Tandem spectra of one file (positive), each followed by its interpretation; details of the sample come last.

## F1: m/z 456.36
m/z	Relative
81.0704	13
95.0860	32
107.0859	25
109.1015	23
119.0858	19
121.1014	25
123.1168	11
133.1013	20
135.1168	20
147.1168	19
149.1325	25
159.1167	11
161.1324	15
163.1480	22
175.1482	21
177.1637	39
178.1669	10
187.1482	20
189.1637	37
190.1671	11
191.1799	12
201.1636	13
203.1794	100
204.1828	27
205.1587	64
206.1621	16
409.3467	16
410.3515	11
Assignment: Small ions: 163.1480 C12H19+, 161.1324 C12H17+, 159.1167 C12H15+, 149.1325 C11H17+, 147.1168 C11H15+, 123.1168 C9H15+, 119.0858 C9H11+, 109.1015 C8H13+, 107.0859 C8H11+, 95.0860 C7H11+, 81.0704 C6H9+. Retention 5.8 min.

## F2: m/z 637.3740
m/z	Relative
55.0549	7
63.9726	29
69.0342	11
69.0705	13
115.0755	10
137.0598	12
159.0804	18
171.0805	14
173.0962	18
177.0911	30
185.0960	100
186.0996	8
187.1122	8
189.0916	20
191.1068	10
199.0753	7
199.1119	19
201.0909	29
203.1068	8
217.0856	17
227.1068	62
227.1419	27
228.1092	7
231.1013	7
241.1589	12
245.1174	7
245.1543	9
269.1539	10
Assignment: Small ions: 115.0755 C6H11O2+, 69.0705 C5H9+, 69.0342 C4H5O+, 55.0549 C4H7+. Retention 5.8 min.

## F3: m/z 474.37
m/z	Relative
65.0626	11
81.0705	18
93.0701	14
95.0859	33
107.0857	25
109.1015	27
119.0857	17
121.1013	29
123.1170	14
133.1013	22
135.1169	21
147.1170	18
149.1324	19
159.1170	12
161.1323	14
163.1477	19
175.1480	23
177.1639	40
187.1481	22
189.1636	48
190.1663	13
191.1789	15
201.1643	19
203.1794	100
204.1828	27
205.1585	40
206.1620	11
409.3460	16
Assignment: Small ions: 163.1477 C12H19+, 161.1323 C12H17+, 159.1170 C12H15+, 149.1324 C11H17+, 147.1170 C11H15+, 123.1170 C9H15+, 119.0857 C9H11+, 109.1015 C8H13+, 107.0857 C8H11+, 95.0859 C7H11+, 93.0701 C7H9+, 81.0705 C6H9+. Retention 5.8 min.

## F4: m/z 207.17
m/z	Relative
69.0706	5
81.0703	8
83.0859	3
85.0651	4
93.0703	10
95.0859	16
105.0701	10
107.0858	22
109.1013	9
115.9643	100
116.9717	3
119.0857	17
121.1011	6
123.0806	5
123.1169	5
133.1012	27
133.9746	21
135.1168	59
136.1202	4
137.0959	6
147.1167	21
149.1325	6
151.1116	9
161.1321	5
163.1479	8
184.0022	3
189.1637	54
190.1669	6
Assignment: No confident match or formula. Retention 5.8 min.

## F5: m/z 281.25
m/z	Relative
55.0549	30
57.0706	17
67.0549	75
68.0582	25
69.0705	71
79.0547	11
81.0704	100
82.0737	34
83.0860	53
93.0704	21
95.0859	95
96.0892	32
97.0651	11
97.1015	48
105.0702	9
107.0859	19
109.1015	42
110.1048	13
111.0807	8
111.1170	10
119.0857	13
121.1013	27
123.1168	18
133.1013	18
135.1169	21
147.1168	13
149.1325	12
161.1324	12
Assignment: Small ions: 81.0704 C6H9+, 79.0547 C6H7+, 69.0705 C5H9+, 67.0549 C5H7+, 57.0706 C4H9+, 55.0549 C4H7+. Retention 5.8 min.

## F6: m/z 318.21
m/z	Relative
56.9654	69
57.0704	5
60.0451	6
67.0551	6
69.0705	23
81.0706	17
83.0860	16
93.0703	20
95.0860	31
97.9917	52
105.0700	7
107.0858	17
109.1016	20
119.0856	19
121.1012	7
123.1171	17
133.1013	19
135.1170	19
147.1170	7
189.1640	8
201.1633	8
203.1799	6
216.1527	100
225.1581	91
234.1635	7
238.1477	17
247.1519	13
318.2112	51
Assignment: Small ions: 123.1171 C9H15+, 109.1016 C8H13+, 107.0858 C8H11+, 105.0700 C8H9+, 95.0860 C7H11+, 93.0703 C7H9+, 83.0860 C6H11+, 81.0706 C6H9+, 69.0705 C5H9+, 60.0451 C2H6NO+, 57.0704 C4H9+. Retention 5.8 min.

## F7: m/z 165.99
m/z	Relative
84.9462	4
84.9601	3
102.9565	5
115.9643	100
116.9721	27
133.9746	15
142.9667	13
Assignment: Likely inorganic or metal-containing ion. Retention 5.9 min.

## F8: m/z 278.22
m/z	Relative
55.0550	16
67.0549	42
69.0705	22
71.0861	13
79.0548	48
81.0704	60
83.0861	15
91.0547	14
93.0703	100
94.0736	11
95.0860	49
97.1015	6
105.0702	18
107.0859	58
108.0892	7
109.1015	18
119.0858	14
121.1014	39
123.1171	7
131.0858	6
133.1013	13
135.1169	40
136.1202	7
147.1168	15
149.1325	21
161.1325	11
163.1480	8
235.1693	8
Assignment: Composition C18H29O2+; not identified further. The selected precursor is its M+1 isotope peak. Retention 5.9 min.

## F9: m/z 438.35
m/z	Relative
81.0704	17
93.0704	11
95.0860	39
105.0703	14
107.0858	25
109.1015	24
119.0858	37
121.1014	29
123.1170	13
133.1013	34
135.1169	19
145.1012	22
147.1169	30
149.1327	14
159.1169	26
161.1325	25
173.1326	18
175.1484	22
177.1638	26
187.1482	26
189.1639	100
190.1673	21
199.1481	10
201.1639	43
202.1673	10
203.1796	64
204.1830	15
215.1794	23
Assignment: Small ions: 173.1326 C13H17+, 161.1325 C12H17+, 159.1169 C12H15+, 149.1327 C11H17+, 147.1169 C11H15+, 145.1012 C11H13+, 123.1170 C9H15+, 119.0858 C9H11+, 109.1015 C8H13+, 107.0858 C8H11+, 105.0703 C8H9+, 95.0860 C7H11+, 93.0704 C7H9+, 81.0704 C6H9+. Retention 5.9 min.

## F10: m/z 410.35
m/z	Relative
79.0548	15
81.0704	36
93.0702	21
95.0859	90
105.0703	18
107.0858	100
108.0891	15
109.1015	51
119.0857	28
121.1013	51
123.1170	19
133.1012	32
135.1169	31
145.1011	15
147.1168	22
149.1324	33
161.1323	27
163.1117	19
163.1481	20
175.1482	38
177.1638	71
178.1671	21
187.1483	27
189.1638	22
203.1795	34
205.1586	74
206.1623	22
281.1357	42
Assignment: Composition C29H45O+; not identified further. The selected precursor is its M+1 isotope peak. Retention 5.9 min.

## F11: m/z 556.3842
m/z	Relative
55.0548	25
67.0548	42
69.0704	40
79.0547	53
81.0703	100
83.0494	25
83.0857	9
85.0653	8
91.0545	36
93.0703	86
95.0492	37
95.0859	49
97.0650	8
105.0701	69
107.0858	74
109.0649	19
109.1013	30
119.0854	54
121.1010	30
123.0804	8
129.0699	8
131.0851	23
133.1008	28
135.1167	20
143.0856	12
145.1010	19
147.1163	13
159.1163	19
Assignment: Small ions: 159.1163 C12H15+, 147.1163 C11H15+, 145.1010 C11H13+, 143.0856 C11H11+, 131.0851 C10H11+, 129.0699 C10H9+, 119.0854 C9H11+, 109.1013 C8H13+, 109.0649 C7H9O+, 107.0858 C8H11+, 105.0701 C8H9+, 97.0650 C6H9O+, 95.0859 C7H11+, 95.0492 C6H7O+, 93.0703 C7H9+, 91.0545 C7H7+, 85.0653 C5H9O+, 83.0857 C6H11+, 83.0494 C5H7O+, 81.0703 C6H9+, 79.0547 C6H7+, 69.0704 C5H9+, 67.0548 C5H7+, 55.0548 C4H7+. Commonly read as 91.0545 (benzyl or tropylium), though other structures fit. Retention 5.9 min.

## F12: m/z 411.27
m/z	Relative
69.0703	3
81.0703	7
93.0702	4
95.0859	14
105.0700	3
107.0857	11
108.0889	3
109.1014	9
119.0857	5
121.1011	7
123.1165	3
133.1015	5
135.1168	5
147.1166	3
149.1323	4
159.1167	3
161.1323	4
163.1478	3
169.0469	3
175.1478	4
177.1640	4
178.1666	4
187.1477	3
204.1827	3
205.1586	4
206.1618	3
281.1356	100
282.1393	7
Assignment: Small ions: 119.0857 C9H11+, 109.1014 C8H13+, 107.0857 C8H11+, 95.0859 C7H11+, 81.0703 C6H9+. Retention 5.9 min.

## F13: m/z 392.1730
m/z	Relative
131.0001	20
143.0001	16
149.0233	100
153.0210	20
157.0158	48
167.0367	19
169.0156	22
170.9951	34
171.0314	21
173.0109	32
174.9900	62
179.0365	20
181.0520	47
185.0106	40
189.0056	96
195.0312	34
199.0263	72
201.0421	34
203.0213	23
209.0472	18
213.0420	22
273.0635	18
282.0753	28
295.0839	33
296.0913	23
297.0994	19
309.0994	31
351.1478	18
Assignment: Likely metal adduct ion. Retention 5.9 min.

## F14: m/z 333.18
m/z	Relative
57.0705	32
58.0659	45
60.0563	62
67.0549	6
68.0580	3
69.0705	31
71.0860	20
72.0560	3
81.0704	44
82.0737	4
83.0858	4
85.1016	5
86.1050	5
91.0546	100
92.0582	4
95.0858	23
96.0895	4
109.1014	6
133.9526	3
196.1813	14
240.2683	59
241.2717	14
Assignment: Small ions: 109.1014 C8H13+, 95.0858 C7H11+, 91.0546 C7H7+, 85.1016 C6H13+, 81.0704 C6H9+, 71.0860 C5H11+, 69.0705 C5H9+, 67.0549 C5H7+, 58.0659 C3H8N+, 57.0705 C4H9+. Commonly read as 91.0546 (benzyl or tropylium), though other structures fit. Retention 6.0 min.

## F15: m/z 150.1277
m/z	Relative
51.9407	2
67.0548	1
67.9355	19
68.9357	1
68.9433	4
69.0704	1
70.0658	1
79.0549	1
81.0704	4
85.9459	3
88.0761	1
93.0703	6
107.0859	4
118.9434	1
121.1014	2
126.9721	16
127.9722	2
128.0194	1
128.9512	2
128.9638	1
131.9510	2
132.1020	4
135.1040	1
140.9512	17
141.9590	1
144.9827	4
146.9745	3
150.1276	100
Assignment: Small ions: 107.0859 C8H11+, 93.0703 C7H9+, 81.0704 C6H9+, 79.0549 C6H7+, 70.0658 C4H8N+, 69.0704 C5H9+, 67.0548 C5H7+. Retention 6.0 min.

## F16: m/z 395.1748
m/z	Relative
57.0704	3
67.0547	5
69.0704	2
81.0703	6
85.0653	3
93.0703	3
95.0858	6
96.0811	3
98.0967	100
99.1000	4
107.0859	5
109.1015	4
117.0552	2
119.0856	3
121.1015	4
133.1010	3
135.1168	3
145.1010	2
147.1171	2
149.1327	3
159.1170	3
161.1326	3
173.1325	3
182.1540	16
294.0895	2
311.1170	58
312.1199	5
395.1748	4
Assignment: Small ions: 98.0967 C6H12N+, 95.0858 C7H11+, 81.0703 C6H9+. Retention 6.0 min.

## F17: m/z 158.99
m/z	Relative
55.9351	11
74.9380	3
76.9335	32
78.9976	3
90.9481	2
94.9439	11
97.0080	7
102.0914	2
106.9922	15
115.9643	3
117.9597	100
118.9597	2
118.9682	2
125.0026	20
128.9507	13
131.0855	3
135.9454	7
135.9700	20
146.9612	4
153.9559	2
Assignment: Likely inorganic or metal-containing ion. Retention 6.0 min.

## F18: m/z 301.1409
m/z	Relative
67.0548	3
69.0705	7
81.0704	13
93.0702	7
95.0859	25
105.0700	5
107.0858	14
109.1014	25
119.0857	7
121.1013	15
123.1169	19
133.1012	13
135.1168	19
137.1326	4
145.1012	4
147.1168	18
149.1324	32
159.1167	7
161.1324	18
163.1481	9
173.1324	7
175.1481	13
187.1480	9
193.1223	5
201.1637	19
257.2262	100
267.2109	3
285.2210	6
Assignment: Small ions: 173.1324 C13H17+, 163.1481 C12H19+, 161.1324 C12H17+, 159.1167 C12H15+, 149.1324 C11H17+, 147.1168 C11H15+, 123.1169 C9H15+, 119.0857 C9H11+, 109.1014 C8H13+, 107.0858 C8H11+, 95.0859 C7H11+, 93.0702 C7H9+, 81.0704 C6H9+, 69.0705 C5H9+. Retention 6.1 min.

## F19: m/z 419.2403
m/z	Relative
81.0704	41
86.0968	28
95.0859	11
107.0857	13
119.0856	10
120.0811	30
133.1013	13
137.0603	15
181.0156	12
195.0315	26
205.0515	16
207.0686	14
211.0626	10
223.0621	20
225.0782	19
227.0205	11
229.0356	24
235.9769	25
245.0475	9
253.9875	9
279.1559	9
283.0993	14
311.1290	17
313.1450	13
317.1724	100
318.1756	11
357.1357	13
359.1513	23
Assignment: Small ions: 137.0603 C8H9O2+, 120.0811 C8H10N+, 119.0856 C9H11+, 107.0857 C8H11+, 95.0859 C7H11+, 86.0968 C5H12N+, 81.0704 C6H9+. Commonly read as 120.0811 (phenylalanine immonium), 86.0968 (leucine or isoleucine immonium), though other structures fit. Retention 6.1 min.

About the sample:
Sample origin: Euphorbiaceae
Mass spectrometer: Q-Exactive Plus
Preparation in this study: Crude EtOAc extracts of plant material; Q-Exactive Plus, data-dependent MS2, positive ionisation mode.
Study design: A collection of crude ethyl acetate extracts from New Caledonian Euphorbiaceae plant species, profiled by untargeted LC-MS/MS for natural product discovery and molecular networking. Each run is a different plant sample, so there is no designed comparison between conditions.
Method: Q-Exactive Plus, ddMS2, positive mode
Setting: New Caledonia
Extract: ethyl acetate
Material: plant crude extract
Project: New Caledonian Euphorbiaceae part1
Keywords: euphorbiaceae, new-caledonia
